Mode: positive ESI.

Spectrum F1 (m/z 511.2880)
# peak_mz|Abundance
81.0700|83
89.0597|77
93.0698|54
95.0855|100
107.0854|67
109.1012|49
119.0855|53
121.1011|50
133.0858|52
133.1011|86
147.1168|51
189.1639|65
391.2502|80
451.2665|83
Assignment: Mass differences fit C2H4O2 to 451.2665. Low-mass fragments fit 147.1168 C11H15+, 121.1011 C9H13+, 119.0855 C9H11+, 109.1012 C8H13+, 107.0854 C8H11+, 95.0855 C7H11+, 93.0698 C7H9+, 89.0597 C4H9O2+, 81.0700 C6H9+. Possible markers: 89.0597 (polyethylene glycol unit). No formula scored well. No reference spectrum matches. Elutes at 350 s.

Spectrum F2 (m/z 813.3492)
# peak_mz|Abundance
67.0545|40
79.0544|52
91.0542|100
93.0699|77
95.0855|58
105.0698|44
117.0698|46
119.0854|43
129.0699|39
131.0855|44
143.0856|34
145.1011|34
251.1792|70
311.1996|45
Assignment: Low-mass fragments fit 145.1011 C11H13+, 143.0856 C11H11+, 131.0855 C10H11+, 129.0699 C10H9+, 119.0854 C9H11+, 117.0698 C9H9+, 105.0698 C8H9+, 95.0855 C7H11+, 93.0699 C7H9+, 91.0542 C7H7+, 79.0544 C6H7+, 67.0545 C5H7+. Possible markers: 91.0542 (benzyl or tropylium). No formula scored well. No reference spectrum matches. Elutes at 350 s.

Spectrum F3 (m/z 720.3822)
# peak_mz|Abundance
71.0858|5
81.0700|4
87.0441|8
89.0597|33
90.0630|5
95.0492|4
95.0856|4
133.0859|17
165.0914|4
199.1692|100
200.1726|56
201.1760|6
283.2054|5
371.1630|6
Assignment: Low-mass fragments fit 89.0597 C4H9O2+, 87.0441 C4H7O2+. Possible markers: 89.0597 (polyethylene glycol unit). No formula scored well. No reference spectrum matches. Elutes at 351 s.

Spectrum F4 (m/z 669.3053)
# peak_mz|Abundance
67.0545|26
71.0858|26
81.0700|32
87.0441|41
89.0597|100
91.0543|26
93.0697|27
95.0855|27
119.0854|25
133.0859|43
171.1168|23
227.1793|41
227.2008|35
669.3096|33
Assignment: Low-mass fragments fit 171.1168 C13H15+, 119.0854 C9H11+, 95.0855 C7H11+, 93.0697 C7H9+, 91.0543 C7H7+, 89.0597 C4H9O2+, 87.0441 C4H7O2+, 81.0700 C6H9+, 71.0858 C5H11+, 67.0545 C5H7+. Possible markers: 91.0543 (benzyl or tropylium), 89.0597 (polyethylene glycol unit). Tentative formulas, best first: C40H45O9+ (100% of fragment height). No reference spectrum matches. Elutes at 351 s.

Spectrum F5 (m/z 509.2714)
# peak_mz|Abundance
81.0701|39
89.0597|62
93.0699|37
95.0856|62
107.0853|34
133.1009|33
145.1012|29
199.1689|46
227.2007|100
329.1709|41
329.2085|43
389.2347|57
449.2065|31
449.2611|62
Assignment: Mass differences fit C6H12O6 to 329.2085. Low-mass fragments fit 145.1012 C11H13+, 107.0853 C8H11+, 95.0856 C7H11+, 93.0699 C7H9+, 89.0597 C4H9O2+, 81.0701 C6H9+. Possible markers: 89.0597 (polyethylene glycol unit). No formula scored well. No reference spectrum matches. Elutes at 351 s.

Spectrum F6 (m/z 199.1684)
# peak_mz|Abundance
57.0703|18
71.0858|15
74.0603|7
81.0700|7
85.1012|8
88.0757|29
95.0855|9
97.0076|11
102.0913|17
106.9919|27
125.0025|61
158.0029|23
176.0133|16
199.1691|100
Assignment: The ion is C12H23O2+. May be an in-source fragment. Some main peaks are unassigned, so the spectrum may be mixed. Elutes at 353 s.

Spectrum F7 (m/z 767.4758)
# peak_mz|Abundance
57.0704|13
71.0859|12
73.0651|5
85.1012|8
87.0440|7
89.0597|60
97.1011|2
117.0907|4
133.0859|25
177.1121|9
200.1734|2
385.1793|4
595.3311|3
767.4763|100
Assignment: Likely formula C36H72O15 ([M+Na]+, ion C36H72NaO15+). A better scan would help confirm this. Elutes at 353 s.
Peaks:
57.0704 = C4H9+
71.0859 = C5H11+
73.0651 = C4H9O+
85.1012 = C6H13+
87.0440 = C4H7O2+
89.0597 = C4H9O2+
117.0907 = C6H13O2+
177.1121 = C8H17O4+
595.3311 = C26H52NaO13+ loss of C10H20O2
767.4763 = precursor
Ranked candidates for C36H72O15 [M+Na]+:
CCCCCCCCCC(=O)OCCOCCOCCOCCOCCOCCOCCOCCOCCOCCOCCOCCOCCO 38%
other 62%

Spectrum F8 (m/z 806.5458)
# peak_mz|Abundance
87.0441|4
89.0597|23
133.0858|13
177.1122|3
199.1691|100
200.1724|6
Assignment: Likely CCCCCCCCCC(=O)OCCOCCOCCOCCOCCOCCOCCOCCOCCOCCOCCOCCOCCOCCO (C38H76O16, [M+NH4]+). Elutes at 354 s.
Peaks:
89.0597 = C4H9O2+ (*CCOCCO)
199.1691 = C12H23O2+ (*CCOC(=O)CCCCCCCCC)
Ranked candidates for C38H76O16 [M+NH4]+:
CCCCCCCCCC(=O)OCCOCCOCCOCCOCCOCCOCCOCCOCCOCCOCCOCCOCCOCCO 73%
other 27%

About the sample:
Species: Homo sapiens
Mass spectrometer: Q Exactive
Study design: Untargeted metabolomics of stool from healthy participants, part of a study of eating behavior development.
Run details: method: C18 RP-UHPLC, Q Exactive, positive mode; extract: ethanol-water (9:1); material: stool; clinical group: healthy
Study: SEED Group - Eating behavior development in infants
